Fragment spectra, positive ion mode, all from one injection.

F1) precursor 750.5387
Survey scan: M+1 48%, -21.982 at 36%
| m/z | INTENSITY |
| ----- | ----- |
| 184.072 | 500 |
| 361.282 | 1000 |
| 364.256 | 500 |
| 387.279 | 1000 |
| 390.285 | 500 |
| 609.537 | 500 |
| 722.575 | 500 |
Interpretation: Ion formula probably C43H77NO7P+. Retention 1.4 min.

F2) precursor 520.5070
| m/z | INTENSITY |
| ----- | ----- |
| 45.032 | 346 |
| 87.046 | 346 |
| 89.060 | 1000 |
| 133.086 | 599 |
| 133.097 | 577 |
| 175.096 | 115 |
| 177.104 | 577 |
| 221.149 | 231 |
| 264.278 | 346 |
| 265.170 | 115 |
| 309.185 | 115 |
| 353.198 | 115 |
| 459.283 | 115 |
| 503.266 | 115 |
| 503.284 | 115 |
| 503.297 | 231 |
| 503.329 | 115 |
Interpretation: Fragments with one fitting formula: 89.060 C4H9O2+, 45.032 C2H5O+. The spectrum may be mixed. Retention 1.4 min.

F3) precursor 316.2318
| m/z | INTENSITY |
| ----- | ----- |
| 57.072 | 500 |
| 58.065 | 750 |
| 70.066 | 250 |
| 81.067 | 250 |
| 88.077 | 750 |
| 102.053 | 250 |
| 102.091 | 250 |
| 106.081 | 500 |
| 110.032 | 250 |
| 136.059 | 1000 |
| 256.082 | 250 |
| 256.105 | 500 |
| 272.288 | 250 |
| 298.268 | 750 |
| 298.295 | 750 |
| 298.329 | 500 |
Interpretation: Fragments with one fitting formula: 70.066 C4H8N+, 58.065 C3H8N+. The spectrum may be mixed. Retention 1.4 min.

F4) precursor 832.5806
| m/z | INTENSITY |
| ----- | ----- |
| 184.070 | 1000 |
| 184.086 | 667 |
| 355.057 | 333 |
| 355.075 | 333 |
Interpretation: Ion formula probably C48H83NO8P+. Retention 1.4 min.

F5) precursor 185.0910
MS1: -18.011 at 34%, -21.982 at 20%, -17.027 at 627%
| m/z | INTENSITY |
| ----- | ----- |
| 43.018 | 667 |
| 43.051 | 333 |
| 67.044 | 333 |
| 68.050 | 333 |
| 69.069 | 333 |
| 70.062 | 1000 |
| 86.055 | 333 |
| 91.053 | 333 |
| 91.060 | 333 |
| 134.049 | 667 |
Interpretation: The ion is C8H13N2O3+. This ion alone may not settle the call. Retention 1.5 min.

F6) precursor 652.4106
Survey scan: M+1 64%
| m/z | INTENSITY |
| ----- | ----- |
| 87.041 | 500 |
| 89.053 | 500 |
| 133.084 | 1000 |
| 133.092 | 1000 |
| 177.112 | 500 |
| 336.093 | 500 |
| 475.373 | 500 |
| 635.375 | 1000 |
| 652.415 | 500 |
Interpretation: Ion formula probably C28H62NO15+. Retention 1.5 min.

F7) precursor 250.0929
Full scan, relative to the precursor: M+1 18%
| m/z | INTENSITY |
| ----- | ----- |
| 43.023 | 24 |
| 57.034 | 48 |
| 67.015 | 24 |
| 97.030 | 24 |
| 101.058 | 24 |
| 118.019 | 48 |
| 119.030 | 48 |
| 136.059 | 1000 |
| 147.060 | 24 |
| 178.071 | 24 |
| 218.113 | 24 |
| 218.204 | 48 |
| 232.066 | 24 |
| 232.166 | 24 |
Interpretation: The ion is C10H12N5O3+. Estimated probability 1.00. Retention 1.5 min.
Chance of each structure: 0.30 Adenosine, Nc1ncnc2c1ncn2C1OC(CO)C(O)C1O as [M+H-H2O]+ | 0.07 Nc1ncnc2c1ncn2C1OC(CO)=CC1O as [M+H]+ | 0.05 5-(6-aminopurin-9-yl)-3-hydroxyoxolane-2-carbaldehyde, Nc1ncnc2c1ncn2C1CC(O)C(C=O)O1 as [M+H]+ | 0.58 something else
Peak assignments: 57.034 C3H5O+

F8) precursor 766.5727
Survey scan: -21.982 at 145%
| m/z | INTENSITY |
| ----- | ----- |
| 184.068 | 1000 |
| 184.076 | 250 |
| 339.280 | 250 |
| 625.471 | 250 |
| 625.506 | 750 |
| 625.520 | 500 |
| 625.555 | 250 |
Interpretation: Ion formula probably C44H81NO7P+. Class: Glycerophospholipids. Estimated probability 0.80. Retention 1.5 min.
Peak assignments: 184.076 C12H10NO+ | 625.555 C42H73O3+

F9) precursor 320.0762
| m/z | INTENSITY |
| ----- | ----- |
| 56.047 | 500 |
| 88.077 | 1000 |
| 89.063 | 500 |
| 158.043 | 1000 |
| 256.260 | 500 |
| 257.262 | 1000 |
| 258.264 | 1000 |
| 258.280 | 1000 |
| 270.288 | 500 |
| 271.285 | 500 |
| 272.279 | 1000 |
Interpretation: The ion is C11H15N5NaO3S+. This ion alone may not settle the call. Much of the strong signal is not assigned to this ion. Retention 1.5 min.

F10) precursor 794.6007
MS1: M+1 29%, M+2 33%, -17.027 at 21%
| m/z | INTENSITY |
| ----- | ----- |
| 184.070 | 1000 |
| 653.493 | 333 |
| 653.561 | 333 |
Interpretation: Ion formula probably C46H85NO7P+. Retention 1.5 min.

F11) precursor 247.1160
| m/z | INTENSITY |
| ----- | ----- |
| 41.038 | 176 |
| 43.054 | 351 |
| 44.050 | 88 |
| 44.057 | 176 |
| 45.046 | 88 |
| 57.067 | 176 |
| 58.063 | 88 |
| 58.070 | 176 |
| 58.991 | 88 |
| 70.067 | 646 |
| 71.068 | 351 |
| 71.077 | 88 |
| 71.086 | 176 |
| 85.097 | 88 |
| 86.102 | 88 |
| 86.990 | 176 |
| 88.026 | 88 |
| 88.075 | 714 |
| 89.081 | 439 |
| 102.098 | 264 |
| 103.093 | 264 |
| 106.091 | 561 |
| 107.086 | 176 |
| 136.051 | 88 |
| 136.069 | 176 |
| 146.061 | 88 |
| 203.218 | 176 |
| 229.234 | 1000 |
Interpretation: Fragments with one fitting formula: 107.086 C8H11+, 88.075 C4H10NO+, 71.086 C5H11+, 44.050 C2H6N+, 43.054 C3H7+, 41.038 C3H5+. The spectrum may be mixed. Retention 1.5 min.

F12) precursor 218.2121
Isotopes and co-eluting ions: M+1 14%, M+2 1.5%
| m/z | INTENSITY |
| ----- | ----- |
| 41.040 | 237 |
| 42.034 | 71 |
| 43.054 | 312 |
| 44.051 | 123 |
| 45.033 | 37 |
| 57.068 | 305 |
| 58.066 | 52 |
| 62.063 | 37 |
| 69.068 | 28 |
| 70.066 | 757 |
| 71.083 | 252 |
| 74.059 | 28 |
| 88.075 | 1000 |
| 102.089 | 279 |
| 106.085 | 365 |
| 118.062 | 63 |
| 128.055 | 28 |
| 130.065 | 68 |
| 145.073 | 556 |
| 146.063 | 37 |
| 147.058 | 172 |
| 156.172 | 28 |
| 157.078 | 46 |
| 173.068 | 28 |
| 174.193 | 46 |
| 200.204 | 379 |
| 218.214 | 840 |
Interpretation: Fragments with one fitting formula: 106.085 C4H12NO2+, 88.075 C4H10NO+, 58.066 C3H8N+, 43.054 C3H7+. Retention 1.6 min.

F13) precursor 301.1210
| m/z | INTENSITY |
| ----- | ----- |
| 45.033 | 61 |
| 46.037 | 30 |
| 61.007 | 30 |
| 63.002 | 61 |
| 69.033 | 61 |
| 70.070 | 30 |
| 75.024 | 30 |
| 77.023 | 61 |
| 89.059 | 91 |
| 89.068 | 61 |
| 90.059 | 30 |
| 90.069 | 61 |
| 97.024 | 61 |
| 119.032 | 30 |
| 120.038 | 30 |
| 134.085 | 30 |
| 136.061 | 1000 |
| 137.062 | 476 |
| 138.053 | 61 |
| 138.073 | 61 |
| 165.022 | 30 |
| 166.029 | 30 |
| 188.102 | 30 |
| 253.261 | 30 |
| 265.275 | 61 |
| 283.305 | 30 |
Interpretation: Fragments with one fitting formula: 89.059 C4H9O2+, 77.023 C2H5O3+, 45.033 C2H5O+. Retention 1.6 min.

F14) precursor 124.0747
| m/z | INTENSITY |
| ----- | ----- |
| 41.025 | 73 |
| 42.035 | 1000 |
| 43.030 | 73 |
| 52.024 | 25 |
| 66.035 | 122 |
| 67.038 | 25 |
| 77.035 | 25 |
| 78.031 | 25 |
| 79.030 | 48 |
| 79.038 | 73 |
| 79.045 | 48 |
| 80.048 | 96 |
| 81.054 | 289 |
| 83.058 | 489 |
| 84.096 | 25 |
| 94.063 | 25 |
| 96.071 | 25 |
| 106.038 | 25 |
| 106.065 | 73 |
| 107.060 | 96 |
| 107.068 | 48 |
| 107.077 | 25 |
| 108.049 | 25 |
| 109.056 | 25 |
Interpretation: Ion formula probably C7H10NO+. This spectrum alone may not be enough to confirm it. Estimated probability 0.53. Retention 1.6 min.
Chance of each structure for C7H9NO [M+H]+: 0.08 4,6-dimethyl-1H-pyridin-2-one, Cc1cc(C)[nH]c(=O)c1 | 0.03 2-Amino-4-methylphenol, Cc1ccc(O)c(N)c1 | 0.03 2,6-dimethyl-1H-pyridin-4-one, Cc1cc(=O)cc(C)[nH]1 | 0.86 something else
Peak assignments: 42.035 C2H4N+ loss of C5H6O | 106.065 C7H8N+ loss of H2O

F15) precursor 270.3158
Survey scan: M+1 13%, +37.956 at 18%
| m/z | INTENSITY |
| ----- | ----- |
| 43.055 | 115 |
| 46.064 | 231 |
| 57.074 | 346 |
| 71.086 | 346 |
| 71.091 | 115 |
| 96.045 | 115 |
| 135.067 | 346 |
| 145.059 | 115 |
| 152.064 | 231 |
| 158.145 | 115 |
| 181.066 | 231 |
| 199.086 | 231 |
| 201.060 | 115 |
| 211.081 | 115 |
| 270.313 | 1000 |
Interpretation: The ion is C18H40N+. This scan alone may not settle the call. Much of the strong signal is not assigned to this ion. Retention 1.7 min.

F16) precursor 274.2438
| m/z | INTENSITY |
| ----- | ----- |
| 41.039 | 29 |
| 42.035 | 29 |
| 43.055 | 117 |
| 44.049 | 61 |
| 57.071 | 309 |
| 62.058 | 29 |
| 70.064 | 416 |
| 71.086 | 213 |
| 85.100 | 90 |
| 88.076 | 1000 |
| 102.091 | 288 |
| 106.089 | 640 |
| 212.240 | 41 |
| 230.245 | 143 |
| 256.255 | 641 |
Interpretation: Fragments with one fitting formula: 71.086 C5H11+, 70.064 C4H8N+, 57.071 C4H9+, 44.049 C2H6N+, 43.055 C3H7+. Retention 1.7 min.

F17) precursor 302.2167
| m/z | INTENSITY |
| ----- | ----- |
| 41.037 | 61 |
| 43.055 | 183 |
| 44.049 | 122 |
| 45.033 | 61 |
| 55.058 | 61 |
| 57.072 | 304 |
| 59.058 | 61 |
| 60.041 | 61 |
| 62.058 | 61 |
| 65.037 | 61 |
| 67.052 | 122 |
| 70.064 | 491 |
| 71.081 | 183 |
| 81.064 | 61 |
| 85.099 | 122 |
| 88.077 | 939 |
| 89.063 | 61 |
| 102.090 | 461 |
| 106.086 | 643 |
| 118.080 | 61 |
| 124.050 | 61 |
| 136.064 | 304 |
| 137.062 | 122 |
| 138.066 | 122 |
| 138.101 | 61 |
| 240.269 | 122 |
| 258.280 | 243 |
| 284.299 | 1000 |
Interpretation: Ion formula probably C13H28N5O3+. This spectrum alone may not be enough to confirm it. Retention 1.7 min.

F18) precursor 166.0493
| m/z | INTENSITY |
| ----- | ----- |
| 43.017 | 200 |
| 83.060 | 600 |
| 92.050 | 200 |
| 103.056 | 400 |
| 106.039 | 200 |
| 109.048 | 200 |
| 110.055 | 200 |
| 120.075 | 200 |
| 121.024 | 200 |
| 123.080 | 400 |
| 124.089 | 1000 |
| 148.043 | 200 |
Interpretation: Ion formula probably C8H8NO3+. This scan alone may not settle the call. Much of the strong signal is not assigned to this ion. The spectrum may be mixed. Retention 1.7 min.

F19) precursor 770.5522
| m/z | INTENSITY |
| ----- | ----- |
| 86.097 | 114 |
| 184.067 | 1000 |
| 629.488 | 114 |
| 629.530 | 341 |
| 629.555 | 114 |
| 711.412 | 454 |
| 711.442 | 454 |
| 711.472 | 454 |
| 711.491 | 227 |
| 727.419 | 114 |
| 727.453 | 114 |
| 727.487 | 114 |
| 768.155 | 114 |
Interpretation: Precursor loses C2H8NO4P to 629.530. Fragments with one fitting formula: 86.097 C5H12N+. Retention 1.7 min.

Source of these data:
Source: Homo sapiens
MS platform: ABI Sciex 6600 TripleTOF
Run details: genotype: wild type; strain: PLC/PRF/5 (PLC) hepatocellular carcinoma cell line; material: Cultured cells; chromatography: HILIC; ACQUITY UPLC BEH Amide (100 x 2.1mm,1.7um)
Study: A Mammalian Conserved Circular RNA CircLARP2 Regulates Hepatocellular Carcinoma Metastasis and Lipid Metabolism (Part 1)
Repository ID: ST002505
